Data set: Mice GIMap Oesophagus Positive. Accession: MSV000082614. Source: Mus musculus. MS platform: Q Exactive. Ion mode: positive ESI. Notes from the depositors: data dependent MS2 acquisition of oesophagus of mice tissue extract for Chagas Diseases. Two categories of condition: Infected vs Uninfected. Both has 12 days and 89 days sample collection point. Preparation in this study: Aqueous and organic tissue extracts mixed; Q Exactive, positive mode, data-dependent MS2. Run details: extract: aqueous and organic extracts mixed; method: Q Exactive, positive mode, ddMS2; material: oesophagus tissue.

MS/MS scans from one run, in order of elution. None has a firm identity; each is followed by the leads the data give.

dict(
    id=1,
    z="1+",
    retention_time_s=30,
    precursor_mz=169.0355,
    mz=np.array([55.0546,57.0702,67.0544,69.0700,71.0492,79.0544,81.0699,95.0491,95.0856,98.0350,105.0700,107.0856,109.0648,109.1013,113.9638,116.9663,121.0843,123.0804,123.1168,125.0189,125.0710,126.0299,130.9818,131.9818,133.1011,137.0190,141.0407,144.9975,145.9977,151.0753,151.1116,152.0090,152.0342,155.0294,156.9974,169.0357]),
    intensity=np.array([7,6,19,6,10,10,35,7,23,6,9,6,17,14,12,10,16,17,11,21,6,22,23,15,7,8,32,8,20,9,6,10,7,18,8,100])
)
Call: Tentative composition C5H5N4O3+. Much of the strong signal is not assigned to this ion.

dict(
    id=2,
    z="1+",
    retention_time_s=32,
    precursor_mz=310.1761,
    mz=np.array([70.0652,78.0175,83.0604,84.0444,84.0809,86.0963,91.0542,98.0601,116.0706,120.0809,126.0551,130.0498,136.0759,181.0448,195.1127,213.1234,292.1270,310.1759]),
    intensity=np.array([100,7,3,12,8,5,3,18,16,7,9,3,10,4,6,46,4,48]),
    assignment=["C4H8N+","","","C4H6NO+","C5H10N+","C5H12N+","","C5H8NO+","C5H10NO2+","C8H10N+","C6H8NO2+","","C8H10NO+","","C10H15N2O2+","C10H17N2O3+ (C5H7NO lost)","","precursor"]
)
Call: [M+H]+ of C15H23N3O4; probably Pro-Pro-Pro, O=C(O)C1CCCN1C(=O)C1CCCN1C(=O)C1CCCN1 or a near isomer. Likely class: Polypeptides.
Structure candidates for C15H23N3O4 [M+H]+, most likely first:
  Pro-Pro-Pro, O=C(O)C1CCCN1C(=O)C1CCCN1C(=O)C1CCCN1 77%
  something else 23%

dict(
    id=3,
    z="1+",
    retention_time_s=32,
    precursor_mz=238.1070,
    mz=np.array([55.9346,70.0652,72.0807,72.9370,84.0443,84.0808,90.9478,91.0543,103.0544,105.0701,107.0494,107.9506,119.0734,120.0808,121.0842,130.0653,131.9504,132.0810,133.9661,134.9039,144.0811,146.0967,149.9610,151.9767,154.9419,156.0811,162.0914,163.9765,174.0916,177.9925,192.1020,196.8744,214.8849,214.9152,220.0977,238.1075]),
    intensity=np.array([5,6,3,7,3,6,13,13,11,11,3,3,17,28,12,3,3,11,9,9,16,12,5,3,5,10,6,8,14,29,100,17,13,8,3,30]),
    assignment=["","C4H8N+","","","","C5H10N+","","C7H7+","C8H7+","C8H9+","","","C8H9N+•","C8H10N+","","","","C9H10N+","","","C10H10N+ (C2H6O4 lost)","C10H12N+ (C2H4O4 lost)","","","","C11H10N+ (CH6O4 lost)","C10H12NO+ (C2H4O3 lost)","","C11H12NO+ (CH2O2 + H2O lost)","","C11H14NO2+ (CH2O2 lost)","","","","","precursor"]
)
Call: C12H16NO4+; most likely C12H15NO4 as [M+H]+. No structure assigned. Likely class: Carboxylic acids and derivatives.

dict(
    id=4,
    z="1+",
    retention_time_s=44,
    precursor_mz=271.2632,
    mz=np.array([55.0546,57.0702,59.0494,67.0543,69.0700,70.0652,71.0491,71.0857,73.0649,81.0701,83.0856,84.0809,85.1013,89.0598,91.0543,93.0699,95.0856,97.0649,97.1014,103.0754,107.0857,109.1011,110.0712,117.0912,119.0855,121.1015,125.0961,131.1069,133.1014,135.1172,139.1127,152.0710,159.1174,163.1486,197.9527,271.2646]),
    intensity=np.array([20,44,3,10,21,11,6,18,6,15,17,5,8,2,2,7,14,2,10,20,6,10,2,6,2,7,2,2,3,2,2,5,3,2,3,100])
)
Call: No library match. No formula scored well. Fragments with one fitting formula: 131.1069 C7H15O2+, 117.0912 C6H13O2+, 103.0754 C5H11O2+, 97.1014 C7H13+, 85.1013 C6H13+, 83.0856 C6H11+, 73.0649 C4H9O+, 71.0857 C5H11+, 71.0491 C4H7O+, 70.0652 C4H8N+, 69.0700 C5H9+, 67.0543 C5H7+, 59.0494 C3H7O+, 57.0702 C4H9+, 55.0546 C4H7+. Often a marker: 70.0652 (proline immonium); isomers are possible.

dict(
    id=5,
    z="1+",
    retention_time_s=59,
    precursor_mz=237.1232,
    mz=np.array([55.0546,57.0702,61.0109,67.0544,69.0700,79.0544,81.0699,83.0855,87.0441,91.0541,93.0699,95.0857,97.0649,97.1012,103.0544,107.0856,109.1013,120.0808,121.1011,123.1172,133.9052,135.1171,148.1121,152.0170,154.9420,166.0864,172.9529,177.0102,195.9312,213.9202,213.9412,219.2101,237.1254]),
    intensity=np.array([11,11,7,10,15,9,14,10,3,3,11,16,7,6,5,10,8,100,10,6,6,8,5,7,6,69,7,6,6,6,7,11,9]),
    assignment=["C4H7+","C4H9+","","C5H7+","C5H9+","C6H7+","C6H9+","C6H11+","","","C7H9+","C7H11+","C6H9O+","C7H13+","C8H7+","C8H11+","C8H13+","C8H10N+","C9H13+","C9H15+","","C10H15+","C10H14N+ (C2H3NO3 lost)","","","C9H12NO2+ (C3H5NO lost)","","","","","","","precursor"]
)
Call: [M+H]+ of C12H16N2O3; a weak lead is Ala-phe, CC(N)C(=O)NC(Cc1ccccc1)C(=O)O or something close to it. Likely class: Carboxylic acids and derivatives.
Structure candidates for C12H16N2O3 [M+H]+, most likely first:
  Ala-phe, CC(N)C(=O)NC(Cc1ccccc1)C(=O)O 31%
  something else 69%

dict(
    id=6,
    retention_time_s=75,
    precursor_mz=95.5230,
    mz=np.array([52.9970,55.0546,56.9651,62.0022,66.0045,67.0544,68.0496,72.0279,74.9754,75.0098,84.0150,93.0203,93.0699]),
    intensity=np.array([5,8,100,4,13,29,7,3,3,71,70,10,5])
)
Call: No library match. No formula scored well.

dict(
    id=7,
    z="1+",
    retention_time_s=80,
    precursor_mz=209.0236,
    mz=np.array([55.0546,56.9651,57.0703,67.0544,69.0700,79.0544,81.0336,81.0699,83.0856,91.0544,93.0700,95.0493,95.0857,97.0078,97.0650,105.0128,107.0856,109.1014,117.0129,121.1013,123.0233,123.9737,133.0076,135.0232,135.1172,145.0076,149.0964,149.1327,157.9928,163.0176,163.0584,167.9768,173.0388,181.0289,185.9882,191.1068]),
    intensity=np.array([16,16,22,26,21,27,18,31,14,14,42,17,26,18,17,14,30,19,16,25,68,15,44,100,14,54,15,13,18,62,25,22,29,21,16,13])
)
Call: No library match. No formula scored well. Losses from the precursor: CH2O2 to 163.0176, CH2O2 + H2O to 145.0076, C2H2O3 to 135.0232, C3H2O3 to 123.0233. Fragments with one fitting formula: 57.0703 C4H9+, 55.0546 C4H7+.

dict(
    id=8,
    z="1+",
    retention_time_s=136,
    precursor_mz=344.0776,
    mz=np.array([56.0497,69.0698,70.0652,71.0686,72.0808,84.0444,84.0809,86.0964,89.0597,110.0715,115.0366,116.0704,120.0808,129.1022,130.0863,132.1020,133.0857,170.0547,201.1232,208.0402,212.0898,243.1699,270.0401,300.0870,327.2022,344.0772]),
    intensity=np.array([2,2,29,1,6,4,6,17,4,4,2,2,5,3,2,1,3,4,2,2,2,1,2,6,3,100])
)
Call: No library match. No formula scored well. Losses from the precursor: CO2 to 300.0870. Fragments with one fitting formula: 133.0857 C6H13O3+, 130.0863 C6H12NO2+, 129.1022 C6H13N2O+, 120.0808 C8H10N+, 116.0704 C5H10NO2+, 110.0715 C5H8N3+, 89.0597 C4H9O2+, 86.0964 C5H12N+, 84.0809 C5H10N+, 84.0444 C4H6NO+, 72.0808 C4H10N+, 70.0652 C4H8N+, 69.0698 C5H9+, 56.0497 C3H6N+. Often a marker: 120.0808 (phenylalanine immonium), 89.0597 (polyethylene glycol unit), 86.0964 (leucine or isoleucine immonium); isomers are possible.

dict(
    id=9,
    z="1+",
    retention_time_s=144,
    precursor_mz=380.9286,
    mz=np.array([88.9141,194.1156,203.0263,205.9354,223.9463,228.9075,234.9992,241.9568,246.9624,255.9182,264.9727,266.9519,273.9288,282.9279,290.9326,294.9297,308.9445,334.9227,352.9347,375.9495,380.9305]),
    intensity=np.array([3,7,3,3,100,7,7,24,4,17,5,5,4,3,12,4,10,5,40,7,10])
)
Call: Likely inorganic or metal-containing ion.

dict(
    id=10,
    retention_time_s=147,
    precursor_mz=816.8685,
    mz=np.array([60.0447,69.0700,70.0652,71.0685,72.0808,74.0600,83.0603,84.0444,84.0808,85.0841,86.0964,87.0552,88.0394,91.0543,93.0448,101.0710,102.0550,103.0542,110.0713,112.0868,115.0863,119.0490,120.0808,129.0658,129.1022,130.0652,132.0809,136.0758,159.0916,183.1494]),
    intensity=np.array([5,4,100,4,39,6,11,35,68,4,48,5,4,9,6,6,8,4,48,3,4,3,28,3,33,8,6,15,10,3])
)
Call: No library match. No formula scored well. Fragments with one fitting formula: 159.0916 C10H11N2+, 136.0758 C8H10NO+, 132.0809 C9H10N+, 130.0652 C9H8N+, 129.1022 C6H13N2O+, 120.0808 C8H10N+, 110.0713 C5H8N3+, 102.0550 C4H8NO2+, 101.0710 C4H9N2O+, 93.0448 C5H5N2+, 91.0543 C7H7+, 86.0964 C5H12N+, 84.0808 C5H10N+, 84.0444 C4H6NO+, 83.0603 C4H7N2+, 74.0600 C3H8NO+, 72.0808 C4H10N+, 70.0652 C4H8N+. Often a marker: 136.0758 (tyrosine immonium), 120.0808 (phenylalanine immonium), 110.0713 (histidine immonium); isomers are possible.

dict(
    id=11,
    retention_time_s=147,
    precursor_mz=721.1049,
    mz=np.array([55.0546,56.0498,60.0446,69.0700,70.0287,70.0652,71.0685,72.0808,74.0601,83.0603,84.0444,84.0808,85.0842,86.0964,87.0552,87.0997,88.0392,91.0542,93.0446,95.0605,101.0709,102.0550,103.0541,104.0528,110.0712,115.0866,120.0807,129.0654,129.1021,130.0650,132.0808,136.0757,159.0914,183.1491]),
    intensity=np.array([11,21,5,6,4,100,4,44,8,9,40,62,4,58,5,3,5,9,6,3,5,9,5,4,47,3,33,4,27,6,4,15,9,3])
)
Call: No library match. No formula scored well. Fragments with one fitting formula: 159.0914 C10H11N2+, 136.0757 C8H10NO+, 130.0650 C9H8N+, 129.1021 C6H13N2O+, 120.0807 C8H10N+, 110.0712 C5H8N3+, 102.0550 C4H8NO2+, 101.0709 C4H9N2O+, 93.0446 C5H5N2+, 91.0542 C7H7+, 88.0392 C3H6NO2+, 86.0964 C5H12N+, 84.0808 C5H10N+, 84.0444 C4H6NO+, 83.0603 C4H7N2+, 74.0601 C3H8NO+, 72.0808 C4H10N+, 70.0652 C4H8N+, 69.0700 C5H9+, 60.0446 C2H6NO+, 56.0498 C3H6N+, 55.0546 C4H7+. Often a marker: 136.0757 (tyrosine immonium), 120.0807 (phenylalanine immonium), 110.0712 (histidine immonium); isomers are possible.

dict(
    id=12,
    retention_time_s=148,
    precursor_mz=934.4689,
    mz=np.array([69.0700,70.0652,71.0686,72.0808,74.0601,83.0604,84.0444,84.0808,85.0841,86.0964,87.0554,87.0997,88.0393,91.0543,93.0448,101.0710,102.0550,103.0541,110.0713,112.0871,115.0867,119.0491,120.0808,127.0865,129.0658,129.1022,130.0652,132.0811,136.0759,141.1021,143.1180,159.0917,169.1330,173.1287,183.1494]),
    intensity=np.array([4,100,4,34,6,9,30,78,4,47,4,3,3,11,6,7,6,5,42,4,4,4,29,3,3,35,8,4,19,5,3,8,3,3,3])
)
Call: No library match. No formula scored well. Fragments with one fitting formula: 159.0917 C10H11N2+, 136.0759 C8H10NO+, 130.0652 C9H8N+, 129.1022 C6H13N2O+, 120.0808 C8H10N+, 110.0713 C5H8N3+, 102.0550 C4H8NO2+, 101.0710 C4H9N2O+, 93.0448 C5H5N2+, 91.0543 C7H7+, 86.0964 C5H12N+, 84.0808 C5H10N+, 84.0444 C4H6NO+, 83.0604 C4H7N2+, 74.0601 C3H8NO+, 72.0808 C4H10N+, 70.0652 C4H8N+. Often a marker: 136.0759 (tyrosine immonium), 120.0808 (phenylalanine immonium), 110.0713 (histidine immonium); isomers are possible.

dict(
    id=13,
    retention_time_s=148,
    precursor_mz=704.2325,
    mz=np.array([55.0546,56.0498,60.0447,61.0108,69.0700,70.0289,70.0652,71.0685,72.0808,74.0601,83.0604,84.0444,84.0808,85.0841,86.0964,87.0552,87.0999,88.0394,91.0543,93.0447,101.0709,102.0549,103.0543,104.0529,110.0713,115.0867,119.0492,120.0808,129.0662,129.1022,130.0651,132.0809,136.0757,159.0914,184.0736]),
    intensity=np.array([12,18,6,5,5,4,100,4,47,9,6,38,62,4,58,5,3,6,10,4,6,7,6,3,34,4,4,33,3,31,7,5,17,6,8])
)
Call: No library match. No formula scored well. Fragments with one fitting formula: 159.0914 C10H11N2+, 136.0757 C8H10NO+, 130.0651 C9H8N+, 129.1022 C6H13N2O+, 120.0808 C8H10N+, 110.0713 C5H8N3+, 103.0543 C8H7+, 102.0549 C4H8NO2+, 101.0709 C4H9N2O+, 91.0543 C7H7+, 88.0394 C3H6NO2+, 86.0964 C5H12N+, 84.0808 C5H10N+, 84.0444 C4H6NO+, 83.0604 C4H7N2+, 74.0601 C3H8NO+, 72.0808 C4H10N+, 70.0652 C4H8N+, 60.0447 C2H6NO+, 56.0498 C3H6N+, 55.0546 C4H7+. Often a marker: 136.0757 (tyrosine immonium), 120.0808 (phenylalanine immonium), 110.0713 (histidine immonium); isomers are possible.

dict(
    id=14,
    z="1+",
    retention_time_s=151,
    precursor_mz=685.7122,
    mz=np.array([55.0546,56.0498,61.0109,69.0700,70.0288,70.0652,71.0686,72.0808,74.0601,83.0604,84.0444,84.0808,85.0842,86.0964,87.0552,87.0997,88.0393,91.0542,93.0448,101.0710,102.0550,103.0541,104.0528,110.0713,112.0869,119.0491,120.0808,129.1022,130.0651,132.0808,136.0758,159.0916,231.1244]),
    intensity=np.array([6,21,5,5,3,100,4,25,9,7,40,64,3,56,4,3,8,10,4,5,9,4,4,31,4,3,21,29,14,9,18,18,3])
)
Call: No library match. No formula scored well. Fragments with one fitting formula: 159.0916 C10H11N2+, 136.0758 C8H10NO+, 132.0808 C9H10N+, 130.0651 C9H8N+, 129.1022 C6H13N2O+, 120.0808 C8H10N+, 110.0713 C5H8N3+, 102.0550 C4H8NO2+, 101.0710 C4H9N2O+, 91.0542 C7H7+, 88.0393 C3H6NO2+, 86.0964 C5H12N+, 84.0808 C5H10N+, 84.0444 C4H6NO+, 83.0604 C4H7N2+, 74.0601 C3H8NO+, 72.0808 C4H10N+, 70.0652 C4H8N+, 56.0498 C3H6N+, 55.0546 C4H7+. Often a marker: 159.0916 (tryptophan immonium), 136.0758 (tyrosine immonium), 120.0808 (phenylalanine immonium); isomers are possible.

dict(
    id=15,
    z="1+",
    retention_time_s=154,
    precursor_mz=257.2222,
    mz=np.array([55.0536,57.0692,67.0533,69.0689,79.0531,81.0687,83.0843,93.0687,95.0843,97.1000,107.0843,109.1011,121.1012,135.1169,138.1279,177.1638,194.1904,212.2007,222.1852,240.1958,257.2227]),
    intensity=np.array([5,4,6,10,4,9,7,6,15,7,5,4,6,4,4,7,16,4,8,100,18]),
    assignment=["C4H7+","","C5H7+","","","","","","","","","C8H13+","C9H13+","","","C13H21+ (CH8N2O2 lost)","C13H24N+ (CH5NO2 lost)","C13H26NO+ (CH3NO lost)","C14H24NO+ (H2O + NH3 lost)","C14H26NO2+ (NH3 lost)","precursor"]
)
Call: C14H29N2O2+; most likely C14H28N2O2 as [M+H]+. No structure assigned.
Structure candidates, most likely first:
  tetradecanediamide, NC(=O)CCCCCCCCCCCCC(N)=O as [M+H]+ 44%
  13-cyanotridecanoic acid, N#CCCCCCCCCCCCCC(=O)O as [M+NH4]+ 7%
  something else 49%

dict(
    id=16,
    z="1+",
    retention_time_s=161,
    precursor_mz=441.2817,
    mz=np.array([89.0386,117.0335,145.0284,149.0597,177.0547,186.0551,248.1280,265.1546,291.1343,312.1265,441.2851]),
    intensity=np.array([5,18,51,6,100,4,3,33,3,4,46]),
    assignment=["C7H5+","C8H5O+","C9H5O2+","C9H9O2+","C10H9O3+","","","","","","precursor"]
)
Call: Tentative composition C22H42NaO7+. This ion alone may not settle the call.
